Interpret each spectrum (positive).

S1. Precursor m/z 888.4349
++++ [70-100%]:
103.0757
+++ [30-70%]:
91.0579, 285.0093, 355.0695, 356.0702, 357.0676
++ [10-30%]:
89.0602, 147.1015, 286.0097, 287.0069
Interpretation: Low-mass fragments fit 103.0757 C5H11O2+, 89.0602 C4H9O2+. Often a marker: 89.0602 (polyethylene glycol unit); isomers are possible. tR 8.4 min.

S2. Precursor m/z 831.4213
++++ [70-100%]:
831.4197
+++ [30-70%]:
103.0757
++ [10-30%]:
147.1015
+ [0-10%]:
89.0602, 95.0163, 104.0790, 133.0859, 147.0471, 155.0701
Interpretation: Low-mass fragments fit 103.0757 C5H11O2+, 89.0602 C4H9O2+. tR 8.4 min.

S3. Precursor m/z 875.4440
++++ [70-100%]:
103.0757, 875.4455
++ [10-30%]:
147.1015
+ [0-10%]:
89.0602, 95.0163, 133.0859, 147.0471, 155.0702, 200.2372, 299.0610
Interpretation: Low-mass fragments fit 103.0757 C5H11O2+, 89.0602 C4H9O2+. tR 8.4 min.

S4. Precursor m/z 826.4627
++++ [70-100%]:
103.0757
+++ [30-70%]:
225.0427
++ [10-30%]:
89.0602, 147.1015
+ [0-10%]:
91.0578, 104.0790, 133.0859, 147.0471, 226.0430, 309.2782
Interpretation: Low-mass fragments fit 103.0757 C5H11O2+, 89.0602 C4H9O2+. tR 8.4 min.

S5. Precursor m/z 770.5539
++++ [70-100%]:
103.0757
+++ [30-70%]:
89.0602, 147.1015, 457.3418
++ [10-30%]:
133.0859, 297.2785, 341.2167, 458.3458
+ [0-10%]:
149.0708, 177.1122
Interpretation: Low-mass fragments fit 103.0757 C5H11O2+, 89.0602 C4H9O2+. Often a marker: 89.0602 (polyethylene glycol unit); isomers are possible. tR 8.3 min.

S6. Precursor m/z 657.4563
++++ [70-100%]:
657.4548 [C34H66NaO10+ precursor]
++ [10-30%]:
103.0757 [C5H11O2+]
+ [0-10%]:
89.0602, 91.0578, 95.0164, 147.0471, 147.1014 [C7H15O3+], 155.0701, 309.2789 [C20H37O2+], 375.1997 [C16H32NaO8+]
Interpretation: Tentative composition C34H66NaO10+. tR 8.2 min.
Chance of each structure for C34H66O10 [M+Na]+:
  CCCCCCCCC=CCCCCCCCC(=O)OCCOCCOCCOCCOCCOCCOCCOCCO, p=14%
  other, p=86%

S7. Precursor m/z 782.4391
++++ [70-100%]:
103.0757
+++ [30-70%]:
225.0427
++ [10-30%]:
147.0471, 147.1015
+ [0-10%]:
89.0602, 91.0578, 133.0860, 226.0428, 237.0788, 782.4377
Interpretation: Low-mass fragments fit 103.0757 C5H11O2+, 89.0602 C4H9O2+. tR 8.4 min.

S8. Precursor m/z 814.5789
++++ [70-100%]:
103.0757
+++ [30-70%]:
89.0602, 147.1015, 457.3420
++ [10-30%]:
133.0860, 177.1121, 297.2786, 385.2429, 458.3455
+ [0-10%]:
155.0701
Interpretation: Low-mass fragments fit 103.0757 C5H11O2+, 89.0602 C4H9O2+. Often a marker: 89.0602 (polyethylene glycol unit); isomers are possible. tR 8.3 min.

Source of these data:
Organism or sample type: Homo sapiens
Acquired on: Q Exactive
Preparation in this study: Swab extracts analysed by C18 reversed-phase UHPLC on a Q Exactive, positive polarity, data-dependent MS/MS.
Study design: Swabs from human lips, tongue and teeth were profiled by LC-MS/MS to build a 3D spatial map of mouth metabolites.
Method: C18 RP-UHPLC, Q Exactive, positive mode
Material: mouth swab
Dataset: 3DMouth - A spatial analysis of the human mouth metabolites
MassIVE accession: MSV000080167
